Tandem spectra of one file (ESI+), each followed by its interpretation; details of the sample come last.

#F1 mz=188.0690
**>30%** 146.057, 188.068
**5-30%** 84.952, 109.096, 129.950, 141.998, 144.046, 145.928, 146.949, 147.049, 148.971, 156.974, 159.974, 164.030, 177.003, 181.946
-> The ion is C11H10NO2+. This scan alone may not settle the call. Elutes at 1.3 min.

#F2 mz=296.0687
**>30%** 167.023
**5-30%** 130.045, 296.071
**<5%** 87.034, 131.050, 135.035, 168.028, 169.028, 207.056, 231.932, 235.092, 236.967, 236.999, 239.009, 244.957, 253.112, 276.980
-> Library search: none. Formula candidates: C12H14N3O4S+, score 0.41. Elutes at 1.3 min.

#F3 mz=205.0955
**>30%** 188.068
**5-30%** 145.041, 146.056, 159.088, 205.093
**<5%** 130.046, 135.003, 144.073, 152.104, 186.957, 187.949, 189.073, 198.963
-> [M+H]+ of C11H12N2O2, probably Tryptophan, NC(Cc1c[nH]c2ccccc12)C(=O)O. Class: Indoles and derivatives. This scan alone may not settle the call. Elutes at 1.3 min.
Peak formulas, by exact mass: 188.068 C11H10NO2+ loss of NH3
Possible structures for C11H12N2O2 [M+H]+ (probability): 0.79 Tryptophan, NC(Cc1c[nH]c2ccccc12)C(=O)O; 0.21 not listed

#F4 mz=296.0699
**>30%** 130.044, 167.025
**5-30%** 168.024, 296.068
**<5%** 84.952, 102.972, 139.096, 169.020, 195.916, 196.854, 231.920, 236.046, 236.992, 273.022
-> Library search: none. Formula candidates: C12H14N3O4S+, score 0.63. If right, neutral C12H13N3O4S, [M+H]+. Elutes at 1.3 min.

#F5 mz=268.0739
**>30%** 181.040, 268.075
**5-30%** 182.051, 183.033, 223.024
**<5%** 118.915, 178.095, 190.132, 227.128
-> [M+H]+ of C11H13N3O3S; best candidate, uncertain: COc1ccc2nc(SCC(N)C(=O)O)[nH]c2c1. Elutes at 1.5 min.
Possible structures for C11H13N3O3S [M+H]+ (probability): 0.67 COc1ccc2nc(SCC(N)C(=O)O)[nH]c2c1; 0.33 not listed

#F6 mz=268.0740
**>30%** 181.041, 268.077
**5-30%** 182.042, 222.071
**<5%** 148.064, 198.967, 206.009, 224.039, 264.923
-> Tentative composition C11H14N3O3S+. This scan alone may not settle the call. Elutes at 1.5 min.
Peak formulas, by exact mass: 181.041 C8H9N2OS+ loss of C3H5NO2; 268.077 C11H14N3O3S+ precursor
Possible structures for C11H13N3O3S [M+H]+ (probability): 0.29 COc1ccc2nc(SCC(N)C(=O)O)[nH]c2c1; 0.71 not listed

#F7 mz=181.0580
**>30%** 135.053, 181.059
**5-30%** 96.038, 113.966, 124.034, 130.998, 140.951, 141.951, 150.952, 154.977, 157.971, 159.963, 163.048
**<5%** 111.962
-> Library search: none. No formula scored well. Precursor loses H2O to 163.048, CH2O2 to 135.053. Elutes at 1.5 min.

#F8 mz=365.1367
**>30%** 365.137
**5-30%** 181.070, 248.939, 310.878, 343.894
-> The ion is C20H22NaO5+. This ion alone may not settle the call. Elutes at 1.6 min.

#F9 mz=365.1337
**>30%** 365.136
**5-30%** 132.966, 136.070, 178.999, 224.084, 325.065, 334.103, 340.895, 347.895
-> Tentative composition C20H22NaO5+. This ion alone may not settle the call. Elutes at 1.8 min.

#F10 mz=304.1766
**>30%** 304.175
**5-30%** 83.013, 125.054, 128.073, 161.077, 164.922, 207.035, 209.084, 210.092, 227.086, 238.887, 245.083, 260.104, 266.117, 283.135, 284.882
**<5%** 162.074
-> Tentative composition C14H26NO6+. This scan alone may not settle the call. Elutes at 1.8 min.

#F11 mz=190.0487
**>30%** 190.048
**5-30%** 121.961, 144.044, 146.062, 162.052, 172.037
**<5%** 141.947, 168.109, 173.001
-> The ion is C10H8NO3+. This scan alone may not settle the call. Elutes at 2.0 min.

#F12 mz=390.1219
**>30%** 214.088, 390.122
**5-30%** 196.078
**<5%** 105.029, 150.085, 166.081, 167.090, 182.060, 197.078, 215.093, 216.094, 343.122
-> C16H24NO8S+; most likely C16H24NO8S as [M]+. No structure assigned. This scan alone may not settle the call. Elutes at 2.0 min.
Peak formulas, by exact mass: 182.060 C12H8NO+; 196.078 C10H14NOS+; 214.088 C10H16NO2S+; 390.122 C16H24NO8S+ precursor
Possible structures for C16H24NO8S [M]+ (probability): 0.12 COc1cc(C=CC(=O)OCC[N+](C)(C)C)cc(OC)c1OS(=O)(=O)O (in silico); 0.88 not listed

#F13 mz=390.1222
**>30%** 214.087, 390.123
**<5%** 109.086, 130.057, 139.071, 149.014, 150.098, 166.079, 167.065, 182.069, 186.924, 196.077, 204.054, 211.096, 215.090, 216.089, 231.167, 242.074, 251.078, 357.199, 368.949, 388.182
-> C16H24NO8S+; most likely C16H24NO8S as [M]+. No structure assigned. This scan alone may not settle the call. Elutes at 2.0 min.
Peak formulas, by exact mass: 211.096 C11H15O4+; 390.123 C16H24NO8S+ precursor
Possible structures for C16H24NO8S [M]+ (probability): 0.12 COc1cc(C=CC(=O)OCC[N+](C)(C)C)cc(OC)c1OS(=O)(=O)O (in silico); 0.88 not listed

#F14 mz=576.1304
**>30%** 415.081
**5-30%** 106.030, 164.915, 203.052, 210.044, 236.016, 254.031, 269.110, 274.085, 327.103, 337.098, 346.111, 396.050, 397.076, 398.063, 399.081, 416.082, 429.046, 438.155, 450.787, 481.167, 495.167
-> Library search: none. Formula candidates: C30H26NO9S+, score 0.12. Elutes at 2.0 min.

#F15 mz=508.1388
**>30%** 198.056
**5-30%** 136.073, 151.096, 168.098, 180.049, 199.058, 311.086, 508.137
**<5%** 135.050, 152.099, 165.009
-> Tentative composition C22H26N3O9S+. Elutes at 2.1 min.
Peak formulas, by exact mass: 151.096 C6H15O4+; 168.098 C4H14N3O4+; 180.049 C5H10NO6+; 198.056 C9H12NO2S+; 508.137 C22H26N3O9S+ precursor
Possible structures for C22H25N3O9S [M+H]+ (probability): 0.14 COc1c(C)cnc(CS(=O)c2nc3ccc(OC4OC(C(=O)O)C(O)C(O)C4O)cc3[nH]2)c1C (in silico); 0.86 not listed

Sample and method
Source: Homo sapiens
MS platform: maXis
Sample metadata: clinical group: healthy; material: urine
Dataset: DrugMetabolism
Accession: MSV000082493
